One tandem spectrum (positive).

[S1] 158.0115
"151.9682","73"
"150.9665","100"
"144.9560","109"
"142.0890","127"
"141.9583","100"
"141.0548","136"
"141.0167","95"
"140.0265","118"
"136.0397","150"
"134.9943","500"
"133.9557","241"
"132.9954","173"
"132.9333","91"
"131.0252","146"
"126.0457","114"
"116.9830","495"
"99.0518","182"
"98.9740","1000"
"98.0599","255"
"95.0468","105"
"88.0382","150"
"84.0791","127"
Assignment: Likely calcium adduct ion: CaC4H8NO3+. This scan alone may not settle the call. It comes off at 39 s.

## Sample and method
Species: Mus musculus
Mass spectrometer: maXis
Sample: extract: ethanol-water (9:1); time: 6 months; antibiotics: none; material: feces; method: reverse phase C18, ESI positive, maXis Impact HD; genotype: wild type; treatment: normal chow diet; strain: C57Bl/6
Title: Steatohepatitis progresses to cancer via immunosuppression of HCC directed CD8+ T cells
